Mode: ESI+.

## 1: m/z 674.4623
138.053 6
184.076 11
219.174 11 C15H23O+
259.170 4 C17H23O2+
266.162 5
267.122 100 C14H19O5+
268.127 19
285.132 5 C14H21O6+
321.241 6 C20H33O3+
323.185 75 C18H27O5+
324.187 26
375.282 6
377.274 10
379.246 9 C22H35O5+
380.258 9 C25H34NO2+
415.175 40
416.172 11
433.184 36 C23H29O8+
434.196 8
471.238 23
472.242 9
489.244 15
490.246 11 C26H36NO8+
527.301 33
528.302 11
545.307 18 C31H45O8+
546.314 5
547.308 5
Annotation?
Likely formula C39H60O8 ([M+NH4]+, ion C39H64NO8+). Eluted at 518 s.
Chance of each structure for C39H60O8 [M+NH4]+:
- CC(C)(C)c1cc(CCC(=O)OCC(CO)(CO)COC(=O)CCc2cc(C(C)(C)C)c(O)c(C(C)(C)C)c2)cc(C(C)(C)C)c1O, p=55%
- other, p=45%

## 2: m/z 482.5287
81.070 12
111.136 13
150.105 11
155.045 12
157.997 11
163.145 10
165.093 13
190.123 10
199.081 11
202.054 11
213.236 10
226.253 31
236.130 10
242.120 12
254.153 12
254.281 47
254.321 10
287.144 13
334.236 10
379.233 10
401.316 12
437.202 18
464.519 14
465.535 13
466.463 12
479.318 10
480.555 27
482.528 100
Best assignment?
Composition C32H68NO+; not identified further. This scan alone may not settle the call. Some main peaks are unassigned, so the spectrum may be mixed. Eluted at 528 s.

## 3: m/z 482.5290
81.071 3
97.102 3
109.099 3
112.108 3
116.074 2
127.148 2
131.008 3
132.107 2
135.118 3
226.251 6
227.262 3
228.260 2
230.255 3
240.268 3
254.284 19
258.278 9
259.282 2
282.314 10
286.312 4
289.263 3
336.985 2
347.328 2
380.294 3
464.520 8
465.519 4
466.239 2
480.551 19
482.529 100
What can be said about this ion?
Composition C32H68NO+; not identified further. This scan alone may not settle the call. Eluted at 585 s.

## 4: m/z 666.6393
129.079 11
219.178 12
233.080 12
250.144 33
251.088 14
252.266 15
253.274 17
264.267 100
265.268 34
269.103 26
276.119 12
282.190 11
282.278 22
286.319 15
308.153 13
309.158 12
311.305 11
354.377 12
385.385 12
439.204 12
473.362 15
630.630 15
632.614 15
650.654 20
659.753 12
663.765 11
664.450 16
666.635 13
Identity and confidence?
Best ion formula, uncertain: C42H84NO4+. Some main peaks are unassigned, so the spectrum may be mixed. Eluted at 625 s.

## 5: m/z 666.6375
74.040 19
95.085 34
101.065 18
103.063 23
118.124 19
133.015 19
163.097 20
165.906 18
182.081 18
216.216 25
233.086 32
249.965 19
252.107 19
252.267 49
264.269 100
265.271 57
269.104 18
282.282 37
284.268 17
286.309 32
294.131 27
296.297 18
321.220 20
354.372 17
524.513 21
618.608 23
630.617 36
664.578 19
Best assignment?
A weak lead: Cer 42:1;O3, C42H83NO4, [M+H]+. Eluted at 626 s.

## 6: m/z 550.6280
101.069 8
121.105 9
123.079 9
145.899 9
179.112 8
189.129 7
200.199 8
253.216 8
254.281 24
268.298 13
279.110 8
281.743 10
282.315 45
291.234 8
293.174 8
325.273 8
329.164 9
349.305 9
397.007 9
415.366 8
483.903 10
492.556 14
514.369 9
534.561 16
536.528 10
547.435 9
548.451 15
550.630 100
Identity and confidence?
Best ion formula, uncertain: C38H80N+. Eluted at 639 s.

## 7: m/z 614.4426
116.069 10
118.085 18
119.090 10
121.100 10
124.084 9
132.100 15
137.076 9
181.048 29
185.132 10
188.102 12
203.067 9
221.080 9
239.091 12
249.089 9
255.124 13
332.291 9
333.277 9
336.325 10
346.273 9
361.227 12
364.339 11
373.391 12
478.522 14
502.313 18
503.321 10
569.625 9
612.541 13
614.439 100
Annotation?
Best ion formula, uncertain: C37H60NO6+. Eluted at 640 s.

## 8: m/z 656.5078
97.100 3
103.053 3
123.057 4
126.090 3
151.074 5
151.134 4
161.063 5
179.069 13 C10H11O3+
180.074 9
189.053 8 C11H9O3+
192.140 4
197.080 8 C10H13O4+
207.063 23
225.077 100 C11H13O5+
226.076 14
227.077 5
243.087 16 C11H15O6+
244.092 4
253.262 3
264.119 8
275.202 3
282.142 3
307.187 4
309.333 3
355.215 6
483.422 3
544.361 5
546.376 7
Identity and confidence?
Likely formula C37H66O8 ([M+NH4]+, ion C37H70NO8+). Likely class: Carboxylic acids and derivatives. Eluted at 706 s.

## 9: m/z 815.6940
111.117 6 C8H15+
112.148 6
121.068 6
166.093 6
184.074 100
184.116 6
185.075 6
192.876 6
208.000 11 C5H7NO6P+
253.276 8
264.270 15
265.262 7 C17H33N2+
282.287 9
283.280 5
285.002 7
290.258 5
359.035 7
382.336 7
399.164 6
495.578 6
605.606 7
608.618 5
616.602 13 C41H78NO2+
634.611 7 C41H80NO3+
635.611 7
761.606 6
796.658 7
815.698 6 C47H96N2O6P+ precursor
What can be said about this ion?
Likely the lipid SM 42:1;O2 (C47H95N2O6P, [M+H]+). This scan alone may not settle the call. Eluted at 710 s.

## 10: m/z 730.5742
95.083 8
110.107 8
111.117 8 C8H15+
125.099 9
149.125 8
167.184 8
181.160 8
184.072 100
184.111 9 C6H19NO3P+
185.070 7
245.233 9
256.134 7 C16H18NO2+
307.287 15
320.151 8
333.212 9
337.273 26 C21H37O3+
338.275 15
339.290 76 C21H39O3+
340.297 31
392.294 16
411.470 7
460.293 8
466.326 10 C23H49NO6P+
587.540 12 C39H71O3+
589.555 10 C39H73O3+
590.555 12
591.496 8
683.594 8
What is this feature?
Best ion formula, uncertain: C41H81NO7P+. Likely class: Glycerophospholipids. Eluted at 727 s.

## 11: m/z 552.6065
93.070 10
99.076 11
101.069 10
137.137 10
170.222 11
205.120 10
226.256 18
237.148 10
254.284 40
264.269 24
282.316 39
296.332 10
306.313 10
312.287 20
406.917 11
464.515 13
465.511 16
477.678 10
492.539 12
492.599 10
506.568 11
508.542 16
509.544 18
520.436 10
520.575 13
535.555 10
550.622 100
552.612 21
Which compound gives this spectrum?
Best ion formula, uncertain: C37H78NO+. This scan alone may not settle the call. Some main peaks are unassigned, so the spectrum may be mixed. Eluted at 740 s.

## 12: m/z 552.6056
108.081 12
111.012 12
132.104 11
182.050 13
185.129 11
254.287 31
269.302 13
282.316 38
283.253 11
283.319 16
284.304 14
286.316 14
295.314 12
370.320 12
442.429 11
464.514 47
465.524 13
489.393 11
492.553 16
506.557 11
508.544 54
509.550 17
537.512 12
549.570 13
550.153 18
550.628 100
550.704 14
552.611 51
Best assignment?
Best ion formula, uncertain: C37H78NO+. This scan alone may not settle the call. Some main peaks are unassigned, so the spectrum may be mixed. Eluted at 743 s.

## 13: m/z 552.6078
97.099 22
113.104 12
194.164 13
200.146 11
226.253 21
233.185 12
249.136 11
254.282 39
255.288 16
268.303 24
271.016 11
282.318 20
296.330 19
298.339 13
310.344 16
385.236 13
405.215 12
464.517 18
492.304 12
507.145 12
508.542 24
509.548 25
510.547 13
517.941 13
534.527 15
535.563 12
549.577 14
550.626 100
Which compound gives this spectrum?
Best ion formula, uncertain: C37H78NO+. Some main peaks are unassigned, so the spectrum may be mixed. Eluted at 746 s.

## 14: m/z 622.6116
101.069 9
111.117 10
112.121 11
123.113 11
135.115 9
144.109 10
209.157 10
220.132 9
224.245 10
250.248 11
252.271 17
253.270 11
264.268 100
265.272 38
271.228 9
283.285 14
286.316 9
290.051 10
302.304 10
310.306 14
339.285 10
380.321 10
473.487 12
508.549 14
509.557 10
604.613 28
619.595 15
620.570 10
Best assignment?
Likely the lipid Cer 40:1;O2 (C40H79NO3, [M+H]+). Eluted at 752 s.

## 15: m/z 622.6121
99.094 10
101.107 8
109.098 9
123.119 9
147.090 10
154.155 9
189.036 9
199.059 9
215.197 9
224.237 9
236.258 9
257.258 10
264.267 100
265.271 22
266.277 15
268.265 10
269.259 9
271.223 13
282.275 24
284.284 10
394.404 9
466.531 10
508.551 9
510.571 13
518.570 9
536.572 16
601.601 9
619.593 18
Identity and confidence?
Likely formula C40H79NO3 ([M+H]+, ion C40H80NO3+). Eluted at 763 s.

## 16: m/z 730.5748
83.040 9
83.084 11
121.098 14
124.086 10
133.086 10
149.028 14
161.120 11 C11H15N+•
184.072 100
189.025 10
195.138 12 C12H19O2+
207.066 9
246.158 9
249.230 10
265.262 11
294.314 10 C20H40N+
307.294 27
337.278 41 C24H35N+•
339.288 31 C21H39O3+
341.297 16
392.288 11
403.237 9
463.308 11
588.531 16
589.421 10 C32H62O7P+
589.557 13 C39H73O3+
589.638 12
591.527 11
629.553 10 C41H73O4+
Identity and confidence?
Best ion formula, uncertain: C41H81NO7P+. Likely class: Glycerophospholipids. Eluted at 765 s.

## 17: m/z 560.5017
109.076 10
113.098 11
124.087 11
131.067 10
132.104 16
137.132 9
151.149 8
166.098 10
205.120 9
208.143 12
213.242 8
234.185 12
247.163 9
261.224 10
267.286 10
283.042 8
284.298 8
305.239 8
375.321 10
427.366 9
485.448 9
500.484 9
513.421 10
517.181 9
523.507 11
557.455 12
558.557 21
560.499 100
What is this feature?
Composition C34H67NNaO3+; not identified further. This ion alone may not settle the call. Eluted at 774 s.

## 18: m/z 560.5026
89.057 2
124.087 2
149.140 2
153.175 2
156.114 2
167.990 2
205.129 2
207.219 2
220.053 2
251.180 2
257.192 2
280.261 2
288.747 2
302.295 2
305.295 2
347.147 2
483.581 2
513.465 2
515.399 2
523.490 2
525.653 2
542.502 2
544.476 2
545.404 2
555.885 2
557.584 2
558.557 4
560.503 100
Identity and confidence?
Composition C34H67NNaO3+; not identified further. This ion alone may not settle the call. Eluted at 778 s.

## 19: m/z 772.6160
86.098 7
98.066 5
104.103 5
118.096 6
121.067 6
124.085 6
145.993 5
164.007 6
177.114 6
183.212 5 C13H27+
184.073 100
185.074 6
193.193 5
216.127 5
281.185 6
295.263 5 C19H35O2+
349.312 5 C23H41O2+
402.426 6
406.336 7
408.398 6
413.321 6 C31H41+
510.242 5
586.513 6
629.548 6 C41H73O4+
629.696 6
661.605 6
768.568 8
770.609 11
What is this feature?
A weak lead: PC O-36:2, C44H86NO7P, [M+H]+. This scan alone may not settle the call. Eluted at 783 s.

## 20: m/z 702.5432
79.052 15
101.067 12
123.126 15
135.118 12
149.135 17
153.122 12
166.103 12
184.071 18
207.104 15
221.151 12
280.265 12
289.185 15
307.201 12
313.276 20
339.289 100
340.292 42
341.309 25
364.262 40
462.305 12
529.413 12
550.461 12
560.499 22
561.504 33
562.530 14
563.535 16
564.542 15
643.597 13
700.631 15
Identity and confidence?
Best ion formula, uncertain: C39H77NO7P+. Eluted at 785 s.

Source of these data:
Species named by the depositors: Pseudomonas aeruginosa group
Mass spectrometer: maXis
Setting: pH 5
Health: cystic fibrosis
Material: sputum culture in artificial CF medium
Data set: WinCF pH Experiments
Tags: cystic fibrosis
Accession: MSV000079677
